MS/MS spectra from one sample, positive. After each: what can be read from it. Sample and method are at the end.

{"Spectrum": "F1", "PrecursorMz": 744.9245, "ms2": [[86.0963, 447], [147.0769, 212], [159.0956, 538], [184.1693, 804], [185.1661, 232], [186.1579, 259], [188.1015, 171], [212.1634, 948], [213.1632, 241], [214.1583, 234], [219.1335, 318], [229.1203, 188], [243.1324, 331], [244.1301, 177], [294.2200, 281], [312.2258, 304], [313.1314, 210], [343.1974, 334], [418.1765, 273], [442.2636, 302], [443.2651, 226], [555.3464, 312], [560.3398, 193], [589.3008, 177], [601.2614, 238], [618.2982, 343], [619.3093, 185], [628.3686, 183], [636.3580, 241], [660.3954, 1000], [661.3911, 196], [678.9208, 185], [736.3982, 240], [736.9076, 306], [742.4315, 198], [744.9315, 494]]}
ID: Fragments with one fitting formula: 86.0963 C5H12N+. Possible markers: 86.0963 (leucine or isoleucine immonium). tR 428 s.

{"Spectrum": "F2", "PrecursorMz": 211.1437, "ms2": [[86.0960, 93, "C5H12N+"], [92.0508, 89, "C6H6N+"], [93.0559, 143], [94.0417, 99], [98.0585, 128, "C5H8NO+"], [99.0451, 82, "C5H7O2+"], [100.0764, 80, "C5H10NO+"], [103.0532, 109, "C8H7+"], [107.0746, 74], [114.0878, 195], [115.0976, 84], [118.0658, 86, "C8H8N+ (loss of C3H11NO2)"], [119.0838, 91, "C9H11+ (loss of C2H8N2O2)"], [120.0810, 1000, "C8H10N+ (loss of C3H9NO2)"], [121.0832, 319], [127.0289, 79], [128.0930, 84], [130.0691, 93], [131.0275, 77], [135.0992, 72], [136.0993, 116], [138.0544, 91, "C7H8NO2+ (loss of C4H11N)"], [138.1261, 425, "C9H16N+ (loss of C2H3NO2)"], [139.1301, 79], [151.0667, 74], [153.0707, 160], [154.0747, 267], [169.0863, 310], [169.9742, 79], [170.0986, 264], [172.0876, 96], [182.0870, 100], [182.1551, 75], [183.1505, 157, "C10H19N2O+ (loss of CO)"], [185.0763, 75], [211.1413, 207]]}
ID: Tentative composition C11H19N2O2+. Estimated probability 0.69. tR 430 s.
Structure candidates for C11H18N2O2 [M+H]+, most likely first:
- Cyclo(proline-leucine), CC(C)CC1NC(=O)C2CCCN2C1=O 0.25
- other 0.75

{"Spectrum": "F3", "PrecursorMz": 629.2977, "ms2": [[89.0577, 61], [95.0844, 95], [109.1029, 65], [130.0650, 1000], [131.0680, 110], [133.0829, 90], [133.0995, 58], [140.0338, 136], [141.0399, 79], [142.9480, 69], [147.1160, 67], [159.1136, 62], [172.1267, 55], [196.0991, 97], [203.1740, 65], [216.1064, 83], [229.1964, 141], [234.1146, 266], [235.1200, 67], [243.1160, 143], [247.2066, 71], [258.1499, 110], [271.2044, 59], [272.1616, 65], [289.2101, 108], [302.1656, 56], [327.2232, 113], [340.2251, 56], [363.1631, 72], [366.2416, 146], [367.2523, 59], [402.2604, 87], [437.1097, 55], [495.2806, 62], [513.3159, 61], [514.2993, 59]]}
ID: Fragments with one fitting formula: 109.1029 C8H13+. tR 430 s.

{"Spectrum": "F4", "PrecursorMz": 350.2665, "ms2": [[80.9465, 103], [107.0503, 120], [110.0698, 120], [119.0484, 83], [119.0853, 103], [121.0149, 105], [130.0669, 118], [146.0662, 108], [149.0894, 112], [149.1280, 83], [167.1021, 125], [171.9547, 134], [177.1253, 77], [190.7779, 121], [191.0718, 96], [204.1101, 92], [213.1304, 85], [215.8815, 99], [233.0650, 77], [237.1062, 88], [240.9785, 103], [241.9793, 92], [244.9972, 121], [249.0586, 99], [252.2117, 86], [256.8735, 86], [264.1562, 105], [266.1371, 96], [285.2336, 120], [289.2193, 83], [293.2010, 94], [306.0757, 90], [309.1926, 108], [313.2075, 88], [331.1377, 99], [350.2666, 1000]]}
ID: Ion formula C19H37NNaO3+; adduct and structure open. Another ion of the same compound would help confirm this. tR 432 s.

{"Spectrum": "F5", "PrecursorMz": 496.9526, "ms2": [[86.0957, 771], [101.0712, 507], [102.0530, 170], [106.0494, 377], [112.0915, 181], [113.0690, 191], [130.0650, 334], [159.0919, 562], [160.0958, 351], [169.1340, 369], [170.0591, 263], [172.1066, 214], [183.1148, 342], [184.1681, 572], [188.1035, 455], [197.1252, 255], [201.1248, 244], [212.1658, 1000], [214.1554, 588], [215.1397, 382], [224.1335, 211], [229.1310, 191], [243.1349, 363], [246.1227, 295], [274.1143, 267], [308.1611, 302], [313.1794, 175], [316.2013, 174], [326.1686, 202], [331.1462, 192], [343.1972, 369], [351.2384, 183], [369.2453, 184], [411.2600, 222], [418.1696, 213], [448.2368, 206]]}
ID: Fragments with one fitting formula: 106.0494 C3H8NO3+, 101.0712 C4H9N2O+, 86.0957 C5H12N+. Possible markers: 86.0957 (leucine or isoleucine immonium). tR 443 s.

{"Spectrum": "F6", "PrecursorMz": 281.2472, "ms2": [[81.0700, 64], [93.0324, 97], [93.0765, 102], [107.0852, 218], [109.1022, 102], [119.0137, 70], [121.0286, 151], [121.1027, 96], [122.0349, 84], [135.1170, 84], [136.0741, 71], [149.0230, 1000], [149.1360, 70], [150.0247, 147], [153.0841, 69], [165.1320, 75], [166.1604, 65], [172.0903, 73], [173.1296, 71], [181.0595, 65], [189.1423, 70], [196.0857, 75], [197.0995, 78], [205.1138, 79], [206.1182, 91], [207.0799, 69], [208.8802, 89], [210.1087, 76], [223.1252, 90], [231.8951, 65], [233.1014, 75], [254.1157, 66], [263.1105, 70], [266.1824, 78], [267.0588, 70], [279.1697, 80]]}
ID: Tentative composition C18H33O2+. Much of the strong signal is not assigned to this ion. tR 448 s.

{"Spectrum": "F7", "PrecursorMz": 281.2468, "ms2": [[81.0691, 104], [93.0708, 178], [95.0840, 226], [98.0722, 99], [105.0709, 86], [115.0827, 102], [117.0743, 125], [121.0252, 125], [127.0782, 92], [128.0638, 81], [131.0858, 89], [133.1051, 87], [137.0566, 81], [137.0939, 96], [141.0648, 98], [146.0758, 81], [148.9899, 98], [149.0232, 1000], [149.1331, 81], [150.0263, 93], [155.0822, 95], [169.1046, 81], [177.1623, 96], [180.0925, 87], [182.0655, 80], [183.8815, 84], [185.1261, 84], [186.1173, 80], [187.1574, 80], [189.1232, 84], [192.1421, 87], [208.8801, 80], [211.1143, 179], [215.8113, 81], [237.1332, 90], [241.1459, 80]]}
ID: Tentative composition C18H33O2+. This scan alone may not settle the call. Much of the strong signal is not assigned to this ion. tR 454 s.

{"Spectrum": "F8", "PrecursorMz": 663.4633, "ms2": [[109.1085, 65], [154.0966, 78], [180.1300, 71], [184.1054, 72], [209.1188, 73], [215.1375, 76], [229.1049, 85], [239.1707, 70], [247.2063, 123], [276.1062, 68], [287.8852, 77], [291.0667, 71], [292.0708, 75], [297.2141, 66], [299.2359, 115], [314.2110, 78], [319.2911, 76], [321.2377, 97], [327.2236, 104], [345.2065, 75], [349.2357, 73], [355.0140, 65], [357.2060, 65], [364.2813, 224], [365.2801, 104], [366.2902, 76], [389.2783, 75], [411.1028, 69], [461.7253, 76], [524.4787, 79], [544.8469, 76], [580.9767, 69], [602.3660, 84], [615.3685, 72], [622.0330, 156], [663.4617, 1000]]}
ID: Tentative composition C33H68NaO11+. Another ion of the same compound would help confirm this. tR 456 s.

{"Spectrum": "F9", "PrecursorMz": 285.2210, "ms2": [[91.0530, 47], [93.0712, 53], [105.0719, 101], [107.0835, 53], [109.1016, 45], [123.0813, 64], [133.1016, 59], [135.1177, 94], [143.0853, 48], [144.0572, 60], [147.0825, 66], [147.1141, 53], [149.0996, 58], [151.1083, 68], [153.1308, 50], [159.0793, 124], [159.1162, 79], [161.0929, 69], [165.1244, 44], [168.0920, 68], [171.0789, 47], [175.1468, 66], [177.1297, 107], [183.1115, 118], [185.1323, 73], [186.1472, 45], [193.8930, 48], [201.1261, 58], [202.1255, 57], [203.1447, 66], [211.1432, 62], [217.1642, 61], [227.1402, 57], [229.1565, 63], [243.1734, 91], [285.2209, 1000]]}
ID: Tentative composition C20H29O+. tR 470 s.

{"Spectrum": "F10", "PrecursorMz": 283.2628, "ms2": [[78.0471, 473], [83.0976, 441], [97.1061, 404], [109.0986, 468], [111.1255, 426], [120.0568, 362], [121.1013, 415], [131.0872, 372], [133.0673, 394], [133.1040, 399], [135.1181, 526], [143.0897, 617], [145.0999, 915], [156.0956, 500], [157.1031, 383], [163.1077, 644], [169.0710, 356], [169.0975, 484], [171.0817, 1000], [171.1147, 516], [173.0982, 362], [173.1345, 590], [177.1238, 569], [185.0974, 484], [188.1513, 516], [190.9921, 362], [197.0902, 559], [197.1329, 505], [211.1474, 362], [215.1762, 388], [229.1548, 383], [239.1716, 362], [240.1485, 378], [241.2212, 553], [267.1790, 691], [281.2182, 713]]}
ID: Tentative composition C18H35O2+. This scan alone may not settle the call. Much of the strong signal is not assigned to this ion. tR 480 s.

{"Spectrum": "F11", "PrecursorMz": 475.2958, "ms2": [[175.0140, 30], [251.0458, 886, "C12H12O4P+"], [252.0481, 151], [269.0538, 22], [307.1082, 1000, "C16H20O4P+"], [308.1113, 191], [363.1717, 606, "C20H28O4P+"], [364.1728, 170], [365.1745, 36], [419.2295, 67], [420.2377, 21]]}
ID: Ion C28H44O4P+, likely [M+H]+ of C28H43O4P; structure open. Estimated probability 0.89. tR 484 s.
Structure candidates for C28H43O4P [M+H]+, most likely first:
- bis(2,4-ditert-butylphenyl) hydrogen phosphate, CC(C)(C)c1ccc(OP(=O)(O)Oc2ccc(C(C)(C)C)cc2C(C)(C)C)c(C(C)(C)C)c1 0.30
- bis(2,6-ditert-butylphenyl) hydrogen phosphate, CC(C)(C)c1cccc(C(C)(C)C)c1OP(=O)(O)Oc1c(C(C)(C)C)cccc1C(C)(C)C 0.07
- CC(C)(C)CC(C)(C)c1ccc(OP(=O)(O)Oc2ccc(C(C)(C)CC(C)(C)C)cc2)cc1 0.04
- bis(3,5-ditert-butylphenyl) hydrogen phosphate, CC(C)(C)c1cc(OP(=O)(O)Oc2cc(C(C)(C)C)cc(C(C)(C)C)c2)cc(C(C)(C)C)c1 0.03
- other 0.56

{"Spectrum": "F12", "PrecursorMz": 497.2794, "ms2": [[82.0627, 23], [86.0991, 40], [101.0703, 25], [130.0677, 30], [136.1413, 23], [140.0879, 22], [159.0903, 56], [169.1330, 31], [174.0541, 34], [184.1738, 24], [188.1018, 29], [212.1654, 39], [213.1738, 31], [214.1552, 40], [215.1376, 25], [227.2240, 25], [235.0423, 29], [312.2246, 33], [325.1751, 26], [333.1010, 23], [339.0991, 23], [342.2029, 23], [351.2491, 26], [356.1570, 23], [362.6687, 23], [365.1674, 37], [385.1540, 27, "C20H27NaO4P+"], [411.2473, 22], [419.7196, 23], [421.2346, 26], [436.2009, 27], [441.2163, 334, "C24H35NaO4P+ (loss of C4H8)"], [441.8100, 30], [442.2186, 98], [443.2264, 28], [497.2769, 1000, "C28H43NaO4P+ precursor"]]}
ID: Tentatively bis(2,4-ditert-butylphenyl) hydrogen phosphate, CC(C)(C)c1ccc(OP(=O)(O)Oc2ccc(C(C)(C)C)cc2C(C)(C)C)c(C(C)(C)C)c1 (C28H43O4P, [M+Na]+). Another ion of the same compound would help confirm this. Estimated probability 0.54. tR 489 s.

{"Spectrum": "F13", "PrecursorMz": 273.2206, "ms2": [[93.0689, 210, "C7H9+"], [94.0494, 126], [95.0844, 141, "C7H11+"], [107.0825, 276], [108.0914, 125], [109.1064, 135], [111.0830, 221], [115.0613, 123], [133.1026, 218, "C10H13+"], [135.0781, 271], [143.0868, 148, "C11H11+"], [145.1013, 358, "C11H13+"], [147.1145, 165], [149.0973, 273, "C10H13O+"], [157.1035, 243], [159.1183, 270, "C12H15+"], [161.1311, 126, "C12H17+"], [170.0727, 120], [173.0968, 225, "C12H13O+"], [173.1309, 200, "C13H17+"], [176.1214, 120], [185.1279, 278], [188.1181, 265], [189.1658, 131, "C14H21+ (loss of C5H8O)"], [191.1480, 123], [201.1250, 156], [201.1623, 704, "C15H21+ (loss of C4H8O)"], [202.1665, 170], [215.1413, 310, "C15H19O+ (loss of C4H10)"], [215.1797, 176, "C16H23+ (loss of C3H6O)"], [217.1609, 228, "C15H21O+ (loss of C4H8)"], [241.1482, 123], [258.1960, 903], [259.1990, 218], [271.2132, 201], [273.2185, 1000]]}
ID: Tentative composition C19H29O+. Estimated probability 0.87. tR 491 s.
Structure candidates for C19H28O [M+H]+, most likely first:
- 5a-Androst-3-en-17-one, CC12CCC3C(CCC4C=CCCC43C)C1CCC2=O 0.05
- CC1CC2(C)C(=O)CCC2C2CCC3=CCCCC3C12 0.04
- CC12CCC3C(CCC4=CCCCC43C)C1CCC2=O 0.04
- other 0.87

{"Spectrum": "F14", "PrecursorMz": 287.2362, "ms2": [[95.0860, 144, "C7H11+"], [107.0850, 225, "C8H11+"], [109.1001, 151, "C8H13+"], [119.0878, 166], [121.1008, 146, "C9H13+"], [131.0848, 146, "C10H11+"], [133.0997, 114, "C10H13+"], [135.1165, 122, "C10H15+"], [137.1019, 98], [145.1004, 144, "C11H13+"], [159.0760, 117], [161.0992, 134], [161.1317, 98, "C12H17+"], [163.1111, 98, "C11H15O+"], [169.1024, 144], [171.0825, 125], [171.1156, 146, "C13H15+"], [174.1033, 165], [177.1274, 137, "C12H17O+"], [183.9919, 99], [185.1298, 119], [187.1435, 187], [189.1310, 101], [189.1638, 117, "C14H21+ (loss of C6H10O)"], [192.1448, 138], [197.1291, 110], [200.1522, 121], [203.1422, 145, "C14H19O+ (loss of C6H12)"], [205.1612, 112, "C14H21O+ (loss of C6H10)"], [213.1650, 121, "C16H21+ (loss of C4H10O)"], [217.1557, 163], [231.1715, 144], [243.2114, 112, "C18H27+ (loss of C2H4O)"], [258.2004, 99], [285.2174, 488], [287.2383, 1000, "C20H31O+ precursor"]]}
ID: Ion formula C20H31O+; adduct and structure open. Estimated probability 0.96. tR 493 s.

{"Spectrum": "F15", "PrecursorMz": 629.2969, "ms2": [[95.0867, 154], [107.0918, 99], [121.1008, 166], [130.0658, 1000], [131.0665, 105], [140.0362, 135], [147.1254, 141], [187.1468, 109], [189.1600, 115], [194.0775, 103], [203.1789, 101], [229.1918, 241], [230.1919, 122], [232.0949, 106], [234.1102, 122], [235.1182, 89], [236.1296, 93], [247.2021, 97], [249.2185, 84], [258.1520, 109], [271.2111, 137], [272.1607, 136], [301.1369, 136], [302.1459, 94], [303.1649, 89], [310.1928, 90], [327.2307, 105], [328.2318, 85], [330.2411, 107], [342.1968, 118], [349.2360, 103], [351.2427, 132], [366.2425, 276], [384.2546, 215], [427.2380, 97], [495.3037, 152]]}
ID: Fragments with one fitting formula: 147.1254 C5H15N4O+, 95.0867 C7H11+. tR 493 s.

{"Spectrum": "F16", "PrecursorMz": 287.2360, "ms2": [[81.0717, 135, "C6H9+"], [105.0701, 135, "C8H9+"], [107.0841, 219, "C8H11+"], [109.1011, 164, "C8H13+"], [119.0850, 175, "C9H11+"], [121.0995, 194, "C9H13+"], [123.1160, 118, "C9H15+"], [125.0944, 127, "C8H13O+"], [129.0699, 184, "C10H9+"], [131.0876, 172], [133.1007, 216, "C10H13+"], [135.0753, 128], [137.0960, 183, "C9H13O+"], [137.1316, 142, "C10H17+"], [143.0810, 234], [145.0991, 201], [147.1163, 177, "C11H15+"], [149.1304, 231], [155.0880, 170], [157.1050, 132], [159.1161, 137, "C12H15+"], [161.1012, 140], [171.1197, 215], [172.1264, 127], [173.1319, 282, "C13H17+"], [177.1248, 117], [185.1345, 159, "C14H17+"], [189.1305, 155], [189.1650, 127, "C14H21+ (loss of C6H10O)"], [199.1483, 220, "C15H19+ (loss of C5H12O)"], [203.1419, 131, "C14H19O+ (loss of C6H12)"], [227.1755, 247], [269.2238, 147, "C20H29+ (loss of H2O)"], [271.2453, 158], [285.2219, 340], [287.2360, 1000, "C20H31O+ precursor"]]}
ID: Ion formula C20H31O+; adduct and structure open. Estimated probability 0.99. tR 517 s.

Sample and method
Source given for the study: environmental samples
Instrument: maXis
Preparation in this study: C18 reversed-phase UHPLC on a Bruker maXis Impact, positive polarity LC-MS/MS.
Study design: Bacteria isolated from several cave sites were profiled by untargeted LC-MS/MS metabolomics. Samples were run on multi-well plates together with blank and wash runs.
Material: bacterial isolate
Setting: cave
Title: Cave Bacteria Metabolic Profiling
MassIVE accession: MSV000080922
